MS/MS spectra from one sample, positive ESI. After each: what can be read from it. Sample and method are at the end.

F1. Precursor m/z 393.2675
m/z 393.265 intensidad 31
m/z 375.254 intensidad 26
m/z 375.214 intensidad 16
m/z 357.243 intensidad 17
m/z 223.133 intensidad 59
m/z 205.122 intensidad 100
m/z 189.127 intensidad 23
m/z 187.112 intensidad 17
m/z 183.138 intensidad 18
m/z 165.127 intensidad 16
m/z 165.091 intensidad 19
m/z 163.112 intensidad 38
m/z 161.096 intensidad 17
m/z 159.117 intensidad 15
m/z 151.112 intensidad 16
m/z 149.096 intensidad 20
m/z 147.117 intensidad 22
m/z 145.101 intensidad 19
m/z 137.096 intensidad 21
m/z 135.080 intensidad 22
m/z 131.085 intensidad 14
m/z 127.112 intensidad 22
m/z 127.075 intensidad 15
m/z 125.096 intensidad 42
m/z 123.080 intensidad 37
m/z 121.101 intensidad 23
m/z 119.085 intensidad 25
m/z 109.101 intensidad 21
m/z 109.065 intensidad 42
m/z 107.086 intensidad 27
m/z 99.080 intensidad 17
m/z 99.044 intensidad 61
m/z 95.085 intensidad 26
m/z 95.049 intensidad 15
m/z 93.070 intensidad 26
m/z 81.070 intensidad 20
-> By mass alone: 165.127 C11H17O+, 163.112 C11H15O+, 159.117 C12H15+, 151.112 C10H15O+, 149.096 C10H13O+, 147.117 C11H15+, 145.101 C11H13+, 137.096 C9H13O+, 131.085 C10H11+, 127.112 C8H15O+, 127.075 C7H11O2+, 119.085 C9H11+, 109.101 C8H13+, 109.065 C7H9O+, 107.086 C8H11+, 99.080 C6H11O+, 99.044 C5H7O2+, 95.085 C7H11+, 95.049 C6H7O+, 93.070 C7H9+, 81.070 C6H9+. Tentative formulas, best first: C20H41O5S+ 0.21. Elutes at 4.8 min.

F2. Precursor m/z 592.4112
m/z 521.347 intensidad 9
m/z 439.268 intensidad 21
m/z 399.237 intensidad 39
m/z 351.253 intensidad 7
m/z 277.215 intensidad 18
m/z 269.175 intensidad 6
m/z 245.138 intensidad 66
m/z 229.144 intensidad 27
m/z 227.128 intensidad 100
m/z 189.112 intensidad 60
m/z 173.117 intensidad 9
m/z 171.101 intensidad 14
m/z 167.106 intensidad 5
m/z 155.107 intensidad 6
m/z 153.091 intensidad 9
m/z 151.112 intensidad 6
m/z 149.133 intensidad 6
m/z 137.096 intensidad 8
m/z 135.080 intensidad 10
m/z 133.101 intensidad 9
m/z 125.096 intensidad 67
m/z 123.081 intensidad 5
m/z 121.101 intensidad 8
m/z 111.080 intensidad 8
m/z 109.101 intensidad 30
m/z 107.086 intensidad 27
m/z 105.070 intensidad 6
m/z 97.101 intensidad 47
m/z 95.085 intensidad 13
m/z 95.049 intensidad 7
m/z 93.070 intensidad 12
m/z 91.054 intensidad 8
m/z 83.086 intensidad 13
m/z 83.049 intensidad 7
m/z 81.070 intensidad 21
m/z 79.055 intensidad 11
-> By mass alone: 173.117 C9H17O3+, 155.107 C9H15O2+, 151.112 C10H15O+, 149.133 C11H17+, 137.096 C9H13O+, 133.101 C10H13+, 111.080 C7H11O+, 109.101 C8H13+, 107.086 C8H11+, 105.070 C8H9+, 97.101 C7H13+, 95.085 C7H11+, 95.049 C6H7O+, 93.070 C7H9+, 91.054 C7H7+, 83.086 C6H11+, 83.049 C5H7O+, 81.070 C6H9+, 79.055 C6H7+. Tentative formulas, best first: C36H54N3O4+ 0.10. Elutes at 4.8 min.

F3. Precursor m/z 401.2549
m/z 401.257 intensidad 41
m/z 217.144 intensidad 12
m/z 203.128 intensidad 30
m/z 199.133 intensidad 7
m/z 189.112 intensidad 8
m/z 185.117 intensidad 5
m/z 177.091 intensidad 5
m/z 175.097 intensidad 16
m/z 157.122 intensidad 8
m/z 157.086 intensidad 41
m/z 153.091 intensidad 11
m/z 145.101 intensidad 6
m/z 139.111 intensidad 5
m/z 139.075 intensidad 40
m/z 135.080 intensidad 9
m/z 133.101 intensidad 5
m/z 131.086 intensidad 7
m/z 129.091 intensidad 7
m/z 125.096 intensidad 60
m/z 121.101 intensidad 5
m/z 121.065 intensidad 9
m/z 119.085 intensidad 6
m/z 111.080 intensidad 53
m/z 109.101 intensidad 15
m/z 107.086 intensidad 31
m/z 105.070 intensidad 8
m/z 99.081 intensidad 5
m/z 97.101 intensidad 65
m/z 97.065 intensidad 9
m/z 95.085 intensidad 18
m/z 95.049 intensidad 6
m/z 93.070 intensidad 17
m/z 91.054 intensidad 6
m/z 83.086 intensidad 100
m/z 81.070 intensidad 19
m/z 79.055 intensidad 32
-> By mass alone: 157.086 C8H13O3+, 145.101 C11H13+, 131.086 C10H11+, 129.091 C7H13O2+, 121.065 C8H9O+, 119.085 C9H11+, 111.080 C7H11O+, 109.101 C8H13+, 107.086 C8H11+, 105.070 C8H9+, 97.101 C7H13+, 95.085 C7H11+, 95.049 C6H7O+, 93.070 C7H9+, 91.054 C7H7+, 83.086 C6H11+, 81.070 C6H9+, 79.055 C6H7+. Tentative formulas, best first: C21H37O7+ 0.34. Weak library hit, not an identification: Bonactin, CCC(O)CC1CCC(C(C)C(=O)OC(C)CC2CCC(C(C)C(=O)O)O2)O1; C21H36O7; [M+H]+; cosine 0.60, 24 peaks. Elutes at 4.8 min.

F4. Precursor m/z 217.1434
m/z 217.143 intensidad 41 [C11H21O4+ (precursor)]
m/z 199.147 intensidad 59
m/z 189.164 intensidad 17
m/z 189.091 intensidad 19
m/z 175.148 intensidad 33
m/z 175.111 intensidad 30
m/z 175.075 intensidad 19
m/z 173.133 intensidad 17
m/z 171.117 intensidad 54
m/z 161.133 intensidad 72
m/z 161.096 intensidad 19
m/z 159.117 intensidad 77
m/z 157.101 intensidad 62
m/z 157.065 intensidad 20
m/z 147.117 intensidad 68
m/z 147.080 intensidad 28 [C10H11O+ loss of CH10O3]
m/z 143.085 intensidad 34
m/z 139.075 intensidad 23 [C8H11O2+ loss of C3H10O2]
m/z 135.117 intensidad 37 [C10H15+ loss of CH6O4]
m/z 133.101 intensidad 90 [C10H13+ loss of CH8O4]
m/z 131.085 intensidad 44 [C10H11+ loss of CH10O4]
m/z 129.070 intensidad 36 [C10H9+ loss of CH12O4]
m/z 125.096 intensidad 51
m/z 121.101 intensidad 50
m/z 119.086 intensidad 73 [C9H11+ loss of C2H10O4]
m/z 111.080 intensidad 42 [C7H11O+]
m/z 109.101 intensidad 43 [C8H13+]
m/z 107.086 intensidad 71 [C8H11+]
m/z 105.070 intensidad 68 [C8H9+]
m/z 97.101 intensidad 87 [C7H13+]
m/z 95.086 intensidad 45 [C7H11+]
m/z 93.070 intensidad 45 [C7H9+]
m/z 91.054 intensidad 32 [C7H7+]
m/z 83.086 intensidad 100 [C6H11+]
m/z 81.070 intensidad 50 [C6H9+]
m/z 79.054 intensidad 49 [C6H7+]
-> C11H21O4+; most likely C11H20O4 as [M+H]+. No structure assigned. Confidence 0.89. Elutes at 4.8 min.

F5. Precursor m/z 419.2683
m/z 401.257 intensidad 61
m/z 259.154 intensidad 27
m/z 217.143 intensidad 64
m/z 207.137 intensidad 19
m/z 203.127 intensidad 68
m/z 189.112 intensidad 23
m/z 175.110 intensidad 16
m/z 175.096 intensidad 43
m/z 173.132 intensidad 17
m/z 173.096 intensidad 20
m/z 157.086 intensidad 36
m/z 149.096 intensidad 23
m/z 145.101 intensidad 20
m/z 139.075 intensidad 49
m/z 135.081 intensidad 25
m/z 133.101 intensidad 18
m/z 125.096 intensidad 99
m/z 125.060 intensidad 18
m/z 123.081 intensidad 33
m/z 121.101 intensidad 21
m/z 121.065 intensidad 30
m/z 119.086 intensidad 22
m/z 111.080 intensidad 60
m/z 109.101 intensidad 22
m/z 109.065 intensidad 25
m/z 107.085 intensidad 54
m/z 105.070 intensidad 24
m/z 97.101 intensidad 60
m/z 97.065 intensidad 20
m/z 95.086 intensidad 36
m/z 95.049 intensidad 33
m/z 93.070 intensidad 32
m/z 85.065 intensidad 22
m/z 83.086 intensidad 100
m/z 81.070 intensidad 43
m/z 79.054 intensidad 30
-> Mass differences fit H2O to 401.257. By mass alone: 173.132 C13H17+, 157.086 C8H13O3+, 149.096 C10H13O+, 145.101 C11H13+, 133.101 C10H13+, 125.060 C7H9O2+, 119.086 C9H11+, 111.080 C7H11O+, 109.101 C8H13+, 109.065 C7H9O+, 107.085 C8H11+, 105.070 C8H9+, 97.101 C7H13+, 97.065 C6H9O+, 95.086 C7H11+, 95.049 C6H7O+, 93.070 C7H9+, 85.065 C5H9O+, 83.086 C6H11+, 81.070 C6H9+, 79.054 C6H7+. Tentative formulas, best first: C19H39N4O4S+ 0.11. Elutes at 4.8 min.

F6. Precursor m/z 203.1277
m/z 203.127 intensidad 34 [C10H19O4+ (precursor)]
m/z 185.132 intensidad 15
m/z 185.096 intensidad 13
m/z 175.148 intensidad 6
m/z 175.112 intensidad 9
m/z 175.075 intensidad 8
m/z 161.133 intensidad 9
m/z 161.097 intensidad 12
m/z 157.122 intensidad 10 [C9H17O2+ loss of CH2O2]
m/z 157.101 intensidad 16
m/z 157.086 intensidad 28 [C8H13O3+ loss of C2H6O]
m/z 147.117 intensidad 15
m/z 145.101 intensidad 23
m/z 143.086 intensidad 11
m/z 139.915 intensidad 6
m/z 139.076 intensidad 29 [C8H11O2+ loss of C2H8O2]
m/z 135.081 intensidad 8
m/z 133.101 intensidad 23
m/z 129.091 intensidad 8 [C7H13O2+ loss of C3H6O2]
m/z 125.096 intensidad 23
m/z 121.101 intensidad 16
m/z 119.085 intensidad 16 [C9H11+ loss of CH8O4]
m/z 117.070 intensidad 7 [C9H9+ loss of CH10O4]
m/z 111.080 intensidad 54 [C7H11O+ loss of C3H8O3]
m/z 111.044 intensidad 7 [C6H7O2+ loss of C4H12O2]
m/z 109.101 intensidad 8 [C8H13+ loss of C2H6O4]
m/z 107.085 intensidad 12 [C8H11+ loss of C2H8O4]
m/z 105.070 intensidad 23 [C8H9+ loss of C2H10O4]
m/z 97.101 intensidad 23 [C7H13+]
m/z 95.086 intensidad 14 [C7H11+]
m/z 93.070 intensidad 14 [C7H9+]
m/z 91.054 intensidad 13 [C7H7+]
m/z 83.086 intensidad 100 [C6H11+]
m/z 83.049 intensidad 8 [C5H7O+]
m/z 81.070 intensidad 12 [C6H9+]
m/z 79.054 intensidad 6 [C6H7+]
-> C10H19O4+; most likely C10H18O4 as [M+H]+. No structure assigned. Confidence 0.87. Elutes at 4.8 min.
Ranked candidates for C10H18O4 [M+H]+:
  8-ethoxy-8-oxooctanoic acid, CCOC(=O)CCCCCCC(=O)O, p=0.41
  Sebacic acid, O=C(O)CCCCCCCCC(=O)O, p=0.05
  something else, p=0.54

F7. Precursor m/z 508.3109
m/z 473.274 intensidad 69 [C24H41O9+ loss of H2O + NH3]
m/z 455.263 intensidad 7 [C24H39O8+ loss of 2 H2O + NH3]
m/z 427.229 intensidad 8
m/z 399.237 intensidad 7 [C21H35O7+]
m/z 330.220 intensidad 7
m/z 275.149 intensidad 86 [C13H23O6+]
m/z 273.169 intensidad 88 [C14H25O5+]
m/z 257.139 intensidad 7 [C13H21O5+]
m/z 229.143 intensidad 17 [C12H21O4+]
m/z 227.127 intensidad 43 [C12H19O4+]
m/z 217.144 intensidad 60 [C11H21O4+]
m/z 189.112 intensidad 46 [C9H17O4+]
m/z 173.117 intensidad 100 [C9H17O3+]
m/z 171.102 intensidad 21 [C9H15O3+]
m/z 155.107 intensidad 48 [C9H15O2+]
m/z 153.091 intensidad 20 [C9H13O2+]
m/z 137.096 intensidad 14 [C9H13O+]
m/z 135.080 intensidad 25
m/z 127.111 intensidad 5 [C8H15O+]
m/z 125.096 intensidad 97
m/z 119.086 intensidad 11 [C9H11+]
m/z 111.080 intensidad 9 [C7H11O+]
m/z 109.101 intensidad 77 [C8H13+]
m/z 107.085 intensidad 24 [C8H11+]
m/z 97.101 intensidad 34 [C7H13+]
m/z 95.085 intensidad 12 [C7H11+]
m/z 93.070 intensidad 10 [C7H9+]
m/z 83.086 intensidad 15 [C6H11+]
m/z 81.070 intensidad 12 [C6H9+]
m/z 77.095 intensidad 5
-> C24H46NO10+; most likely C24H42O10 as [M+NH4]+. No structure assigned. Confidence 0.86. Elutes at 4.9 min.

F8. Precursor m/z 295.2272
m/z 295.226 intensidad 83 [C18H31O3+ (precursor)]
m/z 277.216 intensidad 96 [C18H29O2+ loss of H2O]
m/z 277.180 intensidad 99
m/z 249.186 intensidad 29 [C16H25O2+ loss of C2H6O]
m/z 209.117 intensidad 25 [C12H17O3+ loss of C6H14]
m/z 167.107 intensidad 34 [C10H15O2+]
m/z 165.128 intensidad 28 [C11H17O+]
m/z 151.112 intensidad 54 [C10H15O+]
m/z 149.096 intensidad 26 [C10H13O+]
m/z 147.117 intensidad 30 [C11H15+]
m/z 145.101 intensidad 26 [C11H13+]
m/z 137.096 intensidad 35 [C9H13O+]
m/z 135.117 intensidad 37 [C10H15+]
m/z 135.080 intensidad 26
m/z 133.101 intensidad 58 [C10H13+]
m/z 125.096 intensidad 74
m/z 123.081 intensidad 55
m/z 121.101 intensidad 61
m/z 119.086 intensidad 51 [C9H11+]
m/z 109.101 intensidad 47 [C8H13+]
m/z 109.065 intensidad 42 [C7H9O+]
m/z 107.086 intensidad 69 [C8H11+]
m/z 105.070 intensidad 43 [C8H9+]
m/z 99.080 intensidad 34 [C6H11O+]
m/z 99.044 intensidad 28 [C5H7O2+]
m/z 97.101 intensidad 28 [C7H13+]
m/z 97.065 intensidad 38 [C6H9O+]
m/z 95.085 intensidad 95 [C7H11+]
m/z 95.049 intensidad 44 [C6H7O+]
m/z 93.070 intensidad 76 [C7H9+]
m/z 91.054 intensidad 31 [C7H7+]
m/z 85.065 intensidad 25 [C5H9O+]
m/z 83.086 intensidad 29 [C6H11+]
m/z 83.049 intensidad 26 [C5H7O+]
m/z 81.070 intensidad 100 [C6H9+]
m/z 79.054 intensidad 37 [C6H7+]
-> C18H31O3+; most likely C18H30O3 as [M+H]+. No structure assigned. Confidence 0.85. Elutes at 4.9 min.

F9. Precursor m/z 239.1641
m/z 239.162 intensidad 21 [C14H23O3+ (precursor)]
m/z 221.154 intensidad 11 [C14H21O2+ loss of H2O]
m/z 211.206 intensidad 100
m/z 203.180 intensidad 11
m/z 193.122 intensidad 51 [C12H17O2+ loss of C2H6O]
m/z 175.112 intensidad 20 [C12H15O+ loss of C2H8O2]
m/z 157.101 intensidad 21 [C12H13+ loss of C2H10O3]
m/z 149.096 intensidad 10 [C10H13O+ loss of C4H10O2]
m/z 147.117 intensidad 26 [C11H15+ loss of C3H8O3]
m/z 137.096 intensidad 10 [C9H13O+]
m/z 133.101 intensidad 25 [C10H13+]
m/z 131.086 intensidad 13 [C10H11+]
m/z 129.070 intensidad 10 [C10H9+]
m/z 123.117 intensidad 17 [C9H15+]
m/z 123.080 intensidad 11
m/z 121.101 intensidad 17
m/z 119.085 intensidad 27 [C9H11+]
m/z 111.081 intensidad 20 [C7H11O+]
m/z 109.101 intensidad 41 [C8H13+]
m/z 109.065 intensidad 20 [C7H9O+]
m/z 107.085 intensidad 15 [C8H11+]
m/z 107.049 intensidad 9 [C7H7O+]
m/z 105.070 intensidad 22 [C8H9+]
m/z 97.101 intensidad 18 [C7H13+]
m/z 97.065 intensidad 11 [C6H9O+]
m/z 95.085 intensidad 79 [C7H11+]
m/z 95.049 intensidad 35 [C6H7O+]
m/z 93.070 intensidad 22 [C7H9+]
m/z 91.054 intensidad 25 [C7H7+]
m/z 85.101 intensidad 13 [C6H13+]
m/z 85.065 intensidad 10 [C5H9O+]
m/z 83.086 intensidad 48 [C6H11+]
m/z 83.049 intensidad 16 [C5H7O+]
m/z 81.070 intensidad 68 [C6H9+]
m/z 81.034 intensidad 76 [C5H5O+]
m/z 79.054 intensidad 20 [C6H7+]
-> C14H23O3+; most likely C14H22O3 as [M+H]+. No structure assigned. Confidence 0.96. Elutes at 4.9 min.
Ranked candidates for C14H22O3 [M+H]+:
  CCOC(=O)CCCCCCCc1ccco1 (in silico), p=0.13
  ethyl 7-(2-oxocyclopent-3-en-1-yl)heptanoate, CCOC(=O)CCCCCCC1CC=CC1=O, p=0.03
  something else, p=0.84

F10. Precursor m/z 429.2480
m/z 429.249 intensidad 62 [C22H37O8+ (precursor)]
m/z 383.208 intensidad 3
m/z 227.128 intensidad 34 [C12H19O4+]
m/z 217.144 intensidad 2
m/z 213.113 intensidad 3
m/z 203.128 intensidad 28 [C10H19O4+]
m/z 189.112 intensidad 34 [C9H17O4+]
m/z 175.097 intensidad 6 [C8H15O4+]
m/z 171.101 intensidad 8 [C9H15O3+]
m/z 157.122 intensidad 9 [C9H17O2+]
m/z 157.086 intensidad 38 [C8H13O3+]
m/z 153.091 intensidad 7 [C9H13O2+]
m/z 143.107 intensidad 4 [C8H15O2+]
m/z 139.112 intensidad 3
m/z 139.075 intensidad 37 [C8H11O2+]
m/z 135.081 intensidad 10
m/z 133.101 intensidad 2
m/z 129.091 intensidad 9 [C7H13O2+]
m/z 125.096 intensidad 80
m/z 121.101 intensidad 2
m/z 121.065 intensidad 11 [C8H9O+]
m/z 117.070 intensidad 3
m/z 111.080 intensidad 58 [C7H11O+]
m/z 109.101 intensidad 4 [C8H13+]
m/z 109.065 intensidad 2
m/z 107.086 intensidad 25 [C8H11+]
m/z 97.101 intensidad 71 [C7H13+]
m/z 97.065 intensidad 5 [C6H9O+]
m/z 95.086 intensidad 10 [C7H11+]
m/z 95.049 intensidad 3
m/z 93.070 intensidad 17 [C7H9+]
m/z 91.054 intensidad 4
m/z 83.086 intensidad 100 [C6H11+]
m/z 83.049 intensidad 3
m/z 81.070 intensidad 8 [C6H9+]
m/z 79.054 intensidad 14 [C6H7+]
-> Ion formula probably C22H37O8+. Confidence 0.80. Elutes at 4.9 min.

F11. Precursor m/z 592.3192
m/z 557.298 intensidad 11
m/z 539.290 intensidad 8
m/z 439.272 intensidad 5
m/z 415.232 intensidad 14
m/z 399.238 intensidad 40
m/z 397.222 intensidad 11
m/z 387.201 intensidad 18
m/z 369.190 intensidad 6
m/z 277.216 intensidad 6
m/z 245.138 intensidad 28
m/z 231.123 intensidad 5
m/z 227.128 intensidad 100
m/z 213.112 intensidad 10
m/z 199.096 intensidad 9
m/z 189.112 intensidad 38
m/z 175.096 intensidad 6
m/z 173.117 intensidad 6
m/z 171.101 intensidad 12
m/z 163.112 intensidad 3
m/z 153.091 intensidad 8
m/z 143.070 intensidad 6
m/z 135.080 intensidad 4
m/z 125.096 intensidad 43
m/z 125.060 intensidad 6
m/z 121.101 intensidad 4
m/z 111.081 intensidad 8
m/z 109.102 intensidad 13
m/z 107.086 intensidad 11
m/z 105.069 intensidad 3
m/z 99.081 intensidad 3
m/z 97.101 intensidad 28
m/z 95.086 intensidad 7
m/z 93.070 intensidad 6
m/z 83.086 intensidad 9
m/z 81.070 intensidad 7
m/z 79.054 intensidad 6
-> By mass alone: 173.117 C9H17O3+, 143.070 C7H11O3+, 125.060 C7H9O2+, 111.081 C7H11O+, 109.102 C8H13+, 107.086 C8H11+, 97.101 C7H13+, 95.086 C7H11+, 93.070 C7H9+, 83.086 C6H11+, 81.070 C6H9+, 79.054 C6H7+. Elutes at 4.9 min.

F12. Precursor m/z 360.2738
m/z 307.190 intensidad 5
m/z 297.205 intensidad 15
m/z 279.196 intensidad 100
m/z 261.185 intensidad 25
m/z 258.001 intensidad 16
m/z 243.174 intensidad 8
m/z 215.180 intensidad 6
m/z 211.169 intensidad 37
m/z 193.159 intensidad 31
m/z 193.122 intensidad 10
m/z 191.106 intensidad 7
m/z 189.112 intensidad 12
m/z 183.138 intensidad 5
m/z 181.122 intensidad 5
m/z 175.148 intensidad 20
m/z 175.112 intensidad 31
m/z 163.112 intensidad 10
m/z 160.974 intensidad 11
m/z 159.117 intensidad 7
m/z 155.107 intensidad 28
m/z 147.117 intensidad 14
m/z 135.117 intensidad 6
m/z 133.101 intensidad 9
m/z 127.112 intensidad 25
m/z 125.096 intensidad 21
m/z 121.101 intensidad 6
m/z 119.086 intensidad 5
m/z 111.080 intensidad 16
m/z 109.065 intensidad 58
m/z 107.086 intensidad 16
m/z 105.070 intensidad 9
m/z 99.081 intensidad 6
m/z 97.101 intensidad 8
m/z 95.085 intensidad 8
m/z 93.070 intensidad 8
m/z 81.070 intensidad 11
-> Tentative formulas, best first: C19H38NO5+ 0.83. If C19H38NO5+: fragments: 297.205 C17H29O4+, 279.196 C17H27O3+, 261.185 C17H25O2+, 243.174 C17H23O+, 215.180 C16H23+, 211.169 C13H23O2+, 193.159 C13H21O+, 193.122 C12H17O2+, 191.106 C12H15O2+, 189.112 C9H17O4+, 183.138 C11H19O2+, 181.122 C11H17O2+, 175.148 C13H19+, 175.112 C12H15O+, 163.112 C11H15O+, 159.117 C12H15+, 155.107 C9H15O2+, 147.117 C11H15+, 135.117 C10H15+, 133.101 C10H13+, 127.112 C8H15O+, 119.086 C9H11+, 111.080 C7H11O+, 109.065 C7H9O+, 107.086 C8H11+, 105.070 C8H9+, 99.081 C6H11O+, 97.101 C7H13+, 95.085 C7H11+, 93.070 C7H9+, 81.070 C6H9+. Elutes at 4.9 min.

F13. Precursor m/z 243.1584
m/z 231.054 intensidad 31
m/z 226.077 intensidad 28
m/z 225.163 intensidad 38
m/z 201.164 intensidad 42
m/z 201.127 intensidad 26
m/z 200.156 intensidad 25
m/z 187.148 intensidad 85
m/z 185.133 intensidad 25
m/z 185.096 intensidad 38
m/z 183.117 intensidad 76
m/z 181.049 intensidad 25
m/z 173.133 intensidad 100
m/z 173.097 intensidad 34 [C12H13O+ loss of CH10O3]
m/z 169.101 intensidad 25
m/z 161.132 intensidad 46 [C12H17+ loss of CH6O4]
m/z 159.117 intensidad 64 [C12H15+ loss of CH8O4]
m/z 159.080 intensidad 27 [C11H11O+ loss of C2H12O3]
m/z 157.101 intensidad 25 [C12H13+ loss of CH10O4]
m/z 147.117 intensidad 43 [C11H15+ loss of C2H8O4]
m/z 145.101 intensidad 69 [C11H13+ loss of C2H10O4]
m/z 143.085 intensidad 26 [C11H11+]
m/z 135.117 intensidad 42 [C10H15+]
m/z 133.101 intensidad 61 [C10H13+]
m/z 131.086 intensidad 48 [C10H11+]
m/z 123.080 intensidad 77
m/z 121.101 intensidad 54
m/z 119.086 intensidad 47 [C9H11+]
m/z 109.101 intensidad 45 [C8H13+]
m/z 107.085 intensidad 32 [C8H11+]
m/z 105.070 intensidad 61 [C8H9+]
m/z 97.101 intensidad 33 [C7H13+]
m/z 95.085 intensidad 59 [C7H11+]
m/z 93.070 intensidad 43 [C7H9+]
m/z 91.054 intensidad 40 [C7H7+]
m/z 83.086 intensidad 26 [C6H11+]
m/z 81.070 intensidad 78 [C6H9+]
-> Ion formula probably C13H23O4+. Confidence 0.59. Elutes at 4.9 min.

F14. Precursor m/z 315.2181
m/z 300.063 intensidad 100
m/z 297.208 intensidad 11
m/z 269.189 intensidad 35
m/z 261.185 intensidad 13 [C17H25O2+ loss of 3 H2O]
m/z 251.201 intensidad 29 [C16H27O2+ loss of CH2O2 + H2O]
m/z 233.190 intensidad 12 [C16H25O+ loss of CH6O4]
m/z 227.143 intensidad 17 [C16H19O+ loss of CH12O4]
m/z 215.179 intensidad 12 [C16H23+]
m/z 213.127 intensidad 13 [C15H17O+]
m/z 205.195 intensidad 16 [C15H25+]
m/z 187.112 intensidad 14
m/z 185.096 intensidad 9
m/z 171.080 intensidad 20 [C12H11O+]
m/z 163.112 intensidad 11 [C11H15O+]
m/z 149.133 intensidad 21 [C11H17+]
m/z 149.096 intensidad 23 [C10H13O+]
m/z 139.112 intensidad 13 [C9H15O+]
m/z 135.117 intensidad 26 [C10H15+]
m/z 135.081 intensidad 9
m/z 133.101 intensidad 12 [C10H13+]
m/z 131.085 intensidad 16 [C10H11+]
m/z 123.117 intensidad 13 [C9H15+]
m/z 121.101 intensidad 37
m/z 119.085 intensidad 10 [C9H11+]
m/z 113.096 intensidad 36 [C7H13O+]
m/z 109.101 intensidad 29 [C8H13+]
m/z 107.085 intensidad 32 [C8H11+]
m/z 105.070 intensidad 11 [C8H9+]
m/z 97.101 intensidad 12 [C7H13+]
m/z 95.086 intensidad 75 [C7H11+]
m/z 93.070 intensidad 26 [C7H9+]
m/z 91.054 intensidad 9 [C7H7+]
m/z 85.101 intensidad 13 [C6H13+]
m/z 83.086 intensidad 17 [C6H11+]
m/z 81.070 intensidad 36 [C6H9+]
m/z 79.054 intensidad 16 [C6H7+]
-> C17H31O5+; most likely C17H30O5 as [M+H]+. No structure assigned. Confidence 0.81. Elutes at 4.9 min.

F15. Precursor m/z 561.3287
m/z 543.316 intensidad 26 [C28H47O10+ loss of H2O]
m/z 525.305 intensidad 29 [C28H45O9+ loss of 2 H2O]
m/z 415.230 intensidad 9
m/z 401.216 intensidad 27 [C20H33O8+]
m/z 397.222 intensidad 5 [C21H33O7+]
m/z 387.237 intensidad 21 [C20H35O7+]
m/z 383.206 intensidad 10 [C20H31O7+]
m/z 373.222 intensidad 28 [C19H33O7+]
m/z 369.227 intensidad 21 [C20H33O6+]
m/z 355.211 intensidad 33 [C19H31O6+]
m/z 245.139 intensidad 22 [C12H21O5+]
m/z 231.122 intensidad 11 [C11H19O5+]
m/z 227.128 intensidad 75 [C12H19O4+]
m/z 213.112 intensidad 39 [C11H17O4+]
m/z 189.112 intensidad 69 [C9H17O4+]
m/z 175.096 intensidad 46 [C8H15O4+]
m/z 171.101 intensidad 16 [C9H15O3+]
m/z 157.086 intensidad 18 [C8H13O3+]
m/z 153.091 intensidad 19 [C9H13O2+]
m/z 143.107 intensidad 10 [C8H15O2+]
m/z 139.075 intensidad 13 [C8H11O2+]
m/z 135.080 intensidad 9
m/z 129.091 intensidad 14 [C7H13O2+]
m/z 125.096 intensidad 100
m/z 111.080 intensidad 36 [C7H11O+]
m/z 109.101 intensidad 6 [C8H13+]
m/z 109.065 intensidad 5 [C7H9O+]
m/z 107.086 intensidad 27 [C8H11+]
m/z 97.101 intensidad 70 [C7H13+]
m/z 95.086 intensidad 5 [C7H11+]
m/z 93.070 intensidad 12 [C7H9+]
m/z 91.054 intensidad 4
m/z 83.086 intensidad 69 [C6H11+]
m/z 83.049 intensidad 4
m/z 81.070 intensidad 12 [C6H9+]
m/z 79.054 intensidad 13 [C6H7+]
-> Ion formula probably C28H49O11+. Elutes at 4.9 min.

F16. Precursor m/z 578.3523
m/z 543.316 intensidad 39 [C28H47O10+ loss of H2O + NH3]
m/z 525.306 intensidad 54 [C28H45O9+ loss of 2 H2O + NH3]
m/z 415.232 intensidad 20 [C21H35O8+]
m/z 401.216 intensidad 27 [C20H33O8+]
m/z 397.223 intensidad 11
m/z 387.239 intensidad 28 [C20H35O7+]
m/z 383.208 intensidad 10
m/z 373.223 intensidad 45 [C19H33O7+]
m/z 369.228 intensidad 29 [C20H33O6+]
m/z 355.212 intensidad 45 [C19H31O6+]
m/z 245.138 intensidad 35 [C12H21O5+]
m/z 231.123 intensidad 14 [C11H19O5+]
m/z 227.128 intensidad 100 [C12H19O4+]
m/z 213.112 intensidad 60 [C11H17O4+]
m/z 189.112 intensidad 95 [C9H17O4+]
m/z 175.096 intensidad 43 [C8H15O4+]
m/z 171.101 intensidad 19 [C9H15O3+]
m/z 157.086 intensidad 17 [C8H13O3+]
m/z 153.091 intensidad 20 [C9H13O2+]
m/z 143.106 intensidad 13 [C8H15O2+]
m/z 139.075 intensidad 12 [C8H11O2+]
m/z 135.081 intensidad 8
m/z 129.091 intensidad 21 [C7H13O2+]
m/z 125.096 intensidad 96
m/z 111.080 intensidad 28 [C7H11O+]
m/z 109.101 intensidad 10 [C8H13+]
m/z 109.065 intensidad 5 [C7H9O+]
m/z 107.086 intensidad 23 [C8H11+]
m/z 97.101 intensidad 65 [C7H13+]
m/z 93.070 intensidad 13 [C7H9+]
m/z 91.054 intensidad 5 [C7H7+]
m/z 85.065 intensidad 6 [C5H9O+]
m/z 83.086 intensidad 62 [C6H11+]
m/z 83.049 intensidad 13 [C5H7O+]
m/z 81.070 intensidad 8 [C6H9+]
m/z 79.054 intensidad 11 [C6H7+]
-> Ion formula probably C28H52NO11+. Elutes at 5.0 min.

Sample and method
Species named by the depositors: Homo sapiens
MS platform: Q Exactive
Preparation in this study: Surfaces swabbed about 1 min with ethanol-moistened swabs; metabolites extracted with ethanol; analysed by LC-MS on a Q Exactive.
Material: surface swab
Extract: ethanol
Setting: house
Title: Homechem LCMS data
Accession: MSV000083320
